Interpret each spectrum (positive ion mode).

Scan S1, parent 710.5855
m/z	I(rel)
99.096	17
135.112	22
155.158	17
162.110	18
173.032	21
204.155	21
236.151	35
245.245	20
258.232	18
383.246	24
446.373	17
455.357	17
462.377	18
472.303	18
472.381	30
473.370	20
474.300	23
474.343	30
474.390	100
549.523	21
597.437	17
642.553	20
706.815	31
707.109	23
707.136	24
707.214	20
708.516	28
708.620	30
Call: Best ion formula, uncertain: C42H80NO7+. This scan alone may not settle the call. RT = 654 s

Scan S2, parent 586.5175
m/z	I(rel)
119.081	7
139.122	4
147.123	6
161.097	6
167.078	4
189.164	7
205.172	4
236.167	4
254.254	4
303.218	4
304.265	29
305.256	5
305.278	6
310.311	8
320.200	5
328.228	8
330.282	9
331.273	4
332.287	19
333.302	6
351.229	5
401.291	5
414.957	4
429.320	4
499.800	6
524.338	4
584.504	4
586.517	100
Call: Best ion formula, uncertain: C36H69NNaO3+. Another ion of the same compound would help confirm this. RT = 663 s

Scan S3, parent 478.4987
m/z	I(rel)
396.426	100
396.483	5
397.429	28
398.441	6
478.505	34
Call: Best ion formula, uncertain: C32H64NO+. This scan alone may not settle the call. Much of the strong signal is not assigned to this ion. RT = 693 s

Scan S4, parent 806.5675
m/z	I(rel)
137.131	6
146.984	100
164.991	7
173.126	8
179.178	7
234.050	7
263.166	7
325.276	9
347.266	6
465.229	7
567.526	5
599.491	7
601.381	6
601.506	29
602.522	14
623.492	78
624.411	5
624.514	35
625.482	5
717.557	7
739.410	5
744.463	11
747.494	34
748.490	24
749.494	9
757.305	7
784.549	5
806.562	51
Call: Probably PC 38:6, C46H80NO8P, as [M+H]+. Estimated probability 0.74. RT = 678 s.
Peak formulas, by exact mass: 806.562 C46H81NO8P+ (precursor); 748.490 C42H71NO8P+; 747.494 C43H72O8P+; 717.557 C44H78O5P+; 602.522 C35H73NO4P+; 601.381 C32H58O8P+; 179.178 C13H23+; 146.984 C4H4O4P+; 137.131 C10H17+

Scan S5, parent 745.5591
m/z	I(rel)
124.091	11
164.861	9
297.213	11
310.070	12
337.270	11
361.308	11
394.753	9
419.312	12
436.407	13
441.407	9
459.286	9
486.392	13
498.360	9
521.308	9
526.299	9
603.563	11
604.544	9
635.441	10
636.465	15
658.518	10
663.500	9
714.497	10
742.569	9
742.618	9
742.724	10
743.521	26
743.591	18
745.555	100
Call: Best ion formula, uncertain: C45H77O8+. This scan alone may not settle the call. RT = 677 s

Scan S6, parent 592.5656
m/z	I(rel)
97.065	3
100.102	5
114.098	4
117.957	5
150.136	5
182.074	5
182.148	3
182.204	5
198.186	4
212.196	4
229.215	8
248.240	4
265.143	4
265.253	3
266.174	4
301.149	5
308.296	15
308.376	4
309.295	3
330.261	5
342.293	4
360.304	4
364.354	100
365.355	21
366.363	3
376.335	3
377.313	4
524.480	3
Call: Best ion formula, uncertain: C38H74NO3+. Estimated probability 0.54. RT = 674 s.
Peak formulas, by exact mass: 364.354 C24H46NO+; 308.296 C20H38NO+; 229.215 C14H29O2+

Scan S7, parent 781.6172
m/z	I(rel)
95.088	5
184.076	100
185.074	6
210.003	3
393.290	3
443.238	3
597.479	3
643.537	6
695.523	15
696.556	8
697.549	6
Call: Likely formula C45H85N2O6P ([M+H]+, ion C45H86N2O6P+). Estimated probability 0.74. RT = 686 s.
Peak formulas, by exact mass: 697.549 C41H78O6P+; 184.076 C12H10NO+

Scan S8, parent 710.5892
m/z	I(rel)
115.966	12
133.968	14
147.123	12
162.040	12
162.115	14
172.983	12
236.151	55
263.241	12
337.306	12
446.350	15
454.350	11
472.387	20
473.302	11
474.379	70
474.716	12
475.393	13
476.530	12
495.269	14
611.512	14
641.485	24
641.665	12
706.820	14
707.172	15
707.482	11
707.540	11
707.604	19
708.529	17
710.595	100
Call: Best ion formula, uncertain: C42H80NO7+. RT = 653 s

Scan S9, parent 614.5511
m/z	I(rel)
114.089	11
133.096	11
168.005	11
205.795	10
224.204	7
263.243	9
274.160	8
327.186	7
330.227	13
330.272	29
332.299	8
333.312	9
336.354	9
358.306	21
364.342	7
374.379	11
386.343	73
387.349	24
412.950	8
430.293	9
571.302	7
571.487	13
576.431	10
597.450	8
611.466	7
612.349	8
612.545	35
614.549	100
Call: Best ion formula, uncertain: C40H72NO3+. RT = 677 s

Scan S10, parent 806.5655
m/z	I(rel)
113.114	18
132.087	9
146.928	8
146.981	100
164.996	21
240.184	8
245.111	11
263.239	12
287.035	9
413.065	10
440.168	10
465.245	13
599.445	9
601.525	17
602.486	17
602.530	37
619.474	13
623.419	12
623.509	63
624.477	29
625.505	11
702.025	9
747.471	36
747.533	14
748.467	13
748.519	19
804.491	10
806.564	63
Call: Best ion formula, uncertain: C44H82NNaO8P+. Estimated probability 0.57. RT = 677 s.
Peak formulas, by exact mass: 806.564 C44H82NNaO8P+ (precursor); 748.519 C41H76NNaO7P+; 623.509 C36H73NaO4P+; 146.981 C2H5NaO4P+

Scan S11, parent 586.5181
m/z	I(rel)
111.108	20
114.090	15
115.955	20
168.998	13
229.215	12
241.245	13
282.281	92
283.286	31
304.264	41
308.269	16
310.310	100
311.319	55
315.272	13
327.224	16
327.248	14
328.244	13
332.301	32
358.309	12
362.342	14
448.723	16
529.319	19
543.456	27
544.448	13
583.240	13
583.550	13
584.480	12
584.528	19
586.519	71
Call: A weak lead: Cer 38:4;O3, C38H69NO4, [M+H-H2O]+. RT = 653 s

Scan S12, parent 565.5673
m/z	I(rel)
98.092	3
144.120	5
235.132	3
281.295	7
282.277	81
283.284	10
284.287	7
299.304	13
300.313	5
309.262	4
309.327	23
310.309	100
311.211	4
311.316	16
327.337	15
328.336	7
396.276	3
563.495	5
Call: Likely N-[2-(hexadecanoylamino)ethyl]octadecanamide, CCCCCCCCCCCCCCCCCC(=O)NCCNC(=O)CCCCCCCCCCCCCCC or a close isomer (C36H72N2O2, [M+H]+). Estimated probability 0.72. RT = 690 s.
Peak formulas, by exact mass: 327.337 C20H43N2O+; 310.309 C20H40NO+; 309.327 C20H41N2+; 299.304 C18H39N2O+; 282.277 C18H36NO+; 281.295 C18H37N2+
Ranked candidates for C36H72N2O2 [M+H]+: N-[2-(hexadecanoylamino)ethyl]octadecanamide, CCCCCCCCCCCCCCCCCC(=O)NCCNC(=O)CCCCCCCCCCCCCCC, p=0.72; none of these, p=0.28

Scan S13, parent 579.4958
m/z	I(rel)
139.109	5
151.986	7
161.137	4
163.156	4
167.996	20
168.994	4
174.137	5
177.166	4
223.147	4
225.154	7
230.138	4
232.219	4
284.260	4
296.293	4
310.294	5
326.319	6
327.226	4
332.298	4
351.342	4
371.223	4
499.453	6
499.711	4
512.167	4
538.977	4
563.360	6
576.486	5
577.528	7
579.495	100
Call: Small ions: 163.156 C6H19N4O+. Formula: undetermined. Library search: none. RT = 666 s

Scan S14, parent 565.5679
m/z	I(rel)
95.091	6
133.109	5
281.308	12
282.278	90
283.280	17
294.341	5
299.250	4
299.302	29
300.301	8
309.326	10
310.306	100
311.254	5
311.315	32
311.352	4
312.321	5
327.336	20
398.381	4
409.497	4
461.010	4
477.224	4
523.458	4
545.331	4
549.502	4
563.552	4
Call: Ion formula C36H73N2O2+; adduct and structure open. This scan alone may not settle the call. Much of the strong signal is not assigned to this ion. RT = 689 s

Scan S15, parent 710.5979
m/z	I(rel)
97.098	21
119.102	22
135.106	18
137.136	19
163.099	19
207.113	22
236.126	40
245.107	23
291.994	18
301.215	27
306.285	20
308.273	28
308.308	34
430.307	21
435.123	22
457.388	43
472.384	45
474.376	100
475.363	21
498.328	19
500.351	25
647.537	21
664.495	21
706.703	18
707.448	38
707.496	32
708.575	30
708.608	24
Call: Best ion formula, uncertain: C42H80NO7+. This scan alone may not settle the call. RT = 656 s

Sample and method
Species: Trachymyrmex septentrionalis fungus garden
MS platform: maXis
Study design: Fungus gardens of the ant Trachymyrmex septentrionalis were extracted and profiled by LC-MS/MS for metabolomics. Samples are numbered fungus garden extracts with no explicit treatment groups, alongside methanol blanks and standard mixes.
Preparation in this study: Fungus garden extracted with DCM:MeOH 2:1; UPLC on Kinetex 1.7 um C18 column (50x2.1 mm) with maXis Q-TOF (Bruker) ESI MS/MS.
Material: fungus garden
Method: C18 UHPLC, maXis Q-TOF ESI
Extract: DCM:MeOH 2:1
Study: 20180213 NSF FGA metadata MassIVE
MassIVE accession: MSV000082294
